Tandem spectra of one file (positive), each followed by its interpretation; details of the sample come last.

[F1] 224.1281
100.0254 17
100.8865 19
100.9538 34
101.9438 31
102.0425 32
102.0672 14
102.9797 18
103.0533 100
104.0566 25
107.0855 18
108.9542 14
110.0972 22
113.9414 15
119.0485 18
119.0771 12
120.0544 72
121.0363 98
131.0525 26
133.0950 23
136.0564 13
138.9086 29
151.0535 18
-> Best ion formula, uncertain: C12H18NO3+. Much of the strong signal is not assigned to this ion. Retention 38.1 min.

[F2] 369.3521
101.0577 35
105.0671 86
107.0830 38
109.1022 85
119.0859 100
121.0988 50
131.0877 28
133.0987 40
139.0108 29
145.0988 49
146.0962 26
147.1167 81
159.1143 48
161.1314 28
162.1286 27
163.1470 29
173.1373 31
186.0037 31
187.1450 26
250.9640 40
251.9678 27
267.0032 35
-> Best ion formula, uncertain: C27H45+. Much of the strong signal is not assigned to this ion. Retention 37.5 min.

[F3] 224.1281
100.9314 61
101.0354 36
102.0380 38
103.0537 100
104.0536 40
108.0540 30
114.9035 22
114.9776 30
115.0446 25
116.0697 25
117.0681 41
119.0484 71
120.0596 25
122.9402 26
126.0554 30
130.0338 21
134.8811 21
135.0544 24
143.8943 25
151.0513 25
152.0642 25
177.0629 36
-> Best ion formula, uncertain: C12H18NO3+. Much of the strong signal is not assigned to this ion. Retention 39.1 min.

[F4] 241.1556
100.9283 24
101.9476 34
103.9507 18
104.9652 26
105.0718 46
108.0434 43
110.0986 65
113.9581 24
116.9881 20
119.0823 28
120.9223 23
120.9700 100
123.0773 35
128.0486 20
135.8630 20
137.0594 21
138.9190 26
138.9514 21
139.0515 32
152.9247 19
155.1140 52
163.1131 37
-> Best ion formula, uncertain: C12H21N2O3+. This scan alone may not settle the call. Much of the strong signal is not assigned to this ion. Retention 38.2 min.

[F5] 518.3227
104.1071 79 C5H14NO+
105.1098 1
125.0002 18 C2H6O4P+
146.9816 3
163.0154 1
166.0629 5 C5H13NO3P+
184.0731 100 C5H15NO4P+
313.2749 2
339.2914 2
459.2493 2
-> Likely formula C26H48NO7P ([M+H]+, ion C26H49NO7P+). Likely class: Glycerophospholipids. Confidence 0.89. Retention 37.5 min.

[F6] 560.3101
102.9798 2
104.1075 100 C5H14NO+
105.1105 11
109.0992 4
124.9987 12
131.0697 3
147.0762 3
176.9830 3
184.0704 4
187.1404 2
212.9197 3
239.0946 4
253.2723 2
281.2951 17
281.9774 2
282.2870 6
282.3211 3
320.1986 3
458.6937 3
490.2966 3
501.2747 3
512.1204 3
-> Tentatively the lipid LPC 18:1 (C26H52NO7P, [M+K]+). Confidence 0.56. Retention 37.4 min.

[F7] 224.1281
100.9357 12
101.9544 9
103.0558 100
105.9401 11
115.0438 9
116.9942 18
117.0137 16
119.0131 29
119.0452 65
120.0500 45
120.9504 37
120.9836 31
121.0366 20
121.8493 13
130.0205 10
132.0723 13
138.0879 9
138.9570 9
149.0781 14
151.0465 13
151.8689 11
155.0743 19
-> Best ion formula, uncertain: C12H18NO3+. Much of the strong signal is not assigned to this ion. Retention 39.6 min.

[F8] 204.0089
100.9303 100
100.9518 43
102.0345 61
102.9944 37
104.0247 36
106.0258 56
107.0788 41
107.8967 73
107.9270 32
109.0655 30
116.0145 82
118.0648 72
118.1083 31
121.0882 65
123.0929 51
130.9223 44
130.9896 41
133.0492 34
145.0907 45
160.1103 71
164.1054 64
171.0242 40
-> No confident formula. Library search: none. Retention 39.2 min.

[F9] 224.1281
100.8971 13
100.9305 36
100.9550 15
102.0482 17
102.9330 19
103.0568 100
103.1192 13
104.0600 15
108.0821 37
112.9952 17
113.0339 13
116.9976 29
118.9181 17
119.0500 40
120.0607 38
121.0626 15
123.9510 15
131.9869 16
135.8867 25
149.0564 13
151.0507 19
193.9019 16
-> Best ion formula, uncertain: C12H18NO3+. Much of the strong signal is not assigned to this ion. Retention 38.5 min.

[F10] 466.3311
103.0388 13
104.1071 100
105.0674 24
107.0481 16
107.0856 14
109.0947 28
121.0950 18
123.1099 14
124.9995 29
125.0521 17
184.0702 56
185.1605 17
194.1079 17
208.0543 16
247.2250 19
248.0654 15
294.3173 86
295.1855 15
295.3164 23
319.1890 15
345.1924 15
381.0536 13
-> Best ion formula, uncertain: C23H49NO6P+. This scan alone may not settle the call. Retention 37.7 min.

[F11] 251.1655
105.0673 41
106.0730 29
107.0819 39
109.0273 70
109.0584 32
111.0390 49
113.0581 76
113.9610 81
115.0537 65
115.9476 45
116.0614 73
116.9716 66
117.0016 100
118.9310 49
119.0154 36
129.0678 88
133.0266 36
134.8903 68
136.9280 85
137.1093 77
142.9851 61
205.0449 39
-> No confident formula. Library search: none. Retention 38.0 min.

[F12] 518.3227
104.1063 75 C5H14NO+
104.9260 2
105.1108 4
124.9984 19
125.0744 1
141.0857 2
143.9114 2
146.9787 4
163.0089 2
166.0609 5
184.0729 100
184.1834 4
184.2325 2
283.1108 1
307.2177 1
313.2695 1
314.2614 2
337.2792 2
351.1173 2
406.7603 2
444.2502 1
459.2585 1
-> Best ion formula, uncertain: C24H50NNaO7P+. This ion alone may not settle the call. Confidence 0.89. Retention 38.0 min.

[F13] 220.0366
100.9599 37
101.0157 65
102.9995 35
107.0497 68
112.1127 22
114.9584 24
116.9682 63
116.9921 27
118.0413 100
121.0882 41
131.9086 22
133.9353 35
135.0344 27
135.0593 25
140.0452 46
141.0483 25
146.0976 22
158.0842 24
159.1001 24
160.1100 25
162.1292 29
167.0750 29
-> Small ions: 140.0452 C5H6N3O2+, 107.0497 C7H7O+. No confident formula. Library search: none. Retention 38.6 min.

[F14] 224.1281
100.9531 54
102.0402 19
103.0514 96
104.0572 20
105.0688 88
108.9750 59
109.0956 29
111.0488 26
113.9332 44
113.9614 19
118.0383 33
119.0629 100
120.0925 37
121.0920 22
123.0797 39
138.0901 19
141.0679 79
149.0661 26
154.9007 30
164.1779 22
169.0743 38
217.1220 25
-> Best ion formula, uncertain: C12H18NO3+. Much of the strong signal is not assigned to this ion. Retention 37.6 min.

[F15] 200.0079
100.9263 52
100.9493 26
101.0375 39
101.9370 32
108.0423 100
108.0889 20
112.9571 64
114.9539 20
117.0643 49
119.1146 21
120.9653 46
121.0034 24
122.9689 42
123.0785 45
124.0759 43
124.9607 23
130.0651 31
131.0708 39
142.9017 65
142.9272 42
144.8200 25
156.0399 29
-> No confident formula. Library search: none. Retention 39.4 min.

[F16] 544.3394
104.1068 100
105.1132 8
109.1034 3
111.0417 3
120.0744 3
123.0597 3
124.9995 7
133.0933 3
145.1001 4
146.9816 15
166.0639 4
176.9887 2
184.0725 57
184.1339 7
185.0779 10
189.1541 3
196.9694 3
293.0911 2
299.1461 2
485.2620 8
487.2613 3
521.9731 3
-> Small ions: 105.1132 C3H13N4+, 104.1068 C5H14NO+. No confident formula. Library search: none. Retention 37.8 min.

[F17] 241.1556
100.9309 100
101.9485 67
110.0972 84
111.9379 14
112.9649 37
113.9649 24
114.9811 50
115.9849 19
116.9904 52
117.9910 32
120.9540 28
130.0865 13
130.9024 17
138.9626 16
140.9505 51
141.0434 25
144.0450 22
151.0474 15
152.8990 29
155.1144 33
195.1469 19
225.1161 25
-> Best ion formula, uncertain: C12H21N2O3+. This scan alone may not settle the call. Much of the strong signal is not assigned to this ion. Retention 39.7 min.

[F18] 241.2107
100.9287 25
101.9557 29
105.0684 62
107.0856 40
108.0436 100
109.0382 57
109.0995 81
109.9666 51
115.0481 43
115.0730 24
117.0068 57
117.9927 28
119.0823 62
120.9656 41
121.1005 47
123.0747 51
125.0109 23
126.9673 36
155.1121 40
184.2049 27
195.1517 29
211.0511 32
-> No confident formula. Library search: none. Retention 37.6 min.

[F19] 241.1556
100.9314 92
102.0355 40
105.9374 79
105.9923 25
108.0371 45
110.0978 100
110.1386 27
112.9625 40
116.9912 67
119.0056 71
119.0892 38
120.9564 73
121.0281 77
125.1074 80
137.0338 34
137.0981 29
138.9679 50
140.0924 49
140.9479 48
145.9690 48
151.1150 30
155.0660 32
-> Best ion formula, uncertain: C12H21N2O3+. This scan alone may not settle the call. Much of the strong signal is not assigned to this ion. Retention 39.0 min.

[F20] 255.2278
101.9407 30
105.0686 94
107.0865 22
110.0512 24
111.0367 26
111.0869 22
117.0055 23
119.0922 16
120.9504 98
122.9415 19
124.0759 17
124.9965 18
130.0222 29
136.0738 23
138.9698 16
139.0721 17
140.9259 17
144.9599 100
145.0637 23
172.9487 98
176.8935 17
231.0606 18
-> No confident formula. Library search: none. Retention 37.9 min.

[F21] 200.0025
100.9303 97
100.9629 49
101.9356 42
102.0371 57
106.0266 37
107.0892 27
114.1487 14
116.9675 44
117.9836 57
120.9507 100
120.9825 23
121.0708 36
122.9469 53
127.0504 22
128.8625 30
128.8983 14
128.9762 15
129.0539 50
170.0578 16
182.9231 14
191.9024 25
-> Likely inorganic or metal-containing ion. Confidence 0.65. Retention 38.7 min.

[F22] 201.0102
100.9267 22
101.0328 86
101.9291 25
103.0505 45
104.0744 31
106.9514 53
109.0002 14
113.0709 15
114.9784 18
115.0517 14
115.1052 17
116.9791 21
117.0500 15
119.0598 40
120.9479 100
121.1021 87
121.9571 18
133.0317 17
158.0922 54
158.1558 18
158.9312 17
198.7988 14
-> No confident formula. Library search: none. Retention 39.7 min.

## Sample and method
Instrument: 6530 QTOF/MS
Sample metadata: run type: blank
Study: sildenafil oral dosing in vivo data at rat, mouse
Keywords: sildenafil, in vivo, oral dosing, rat, mouse
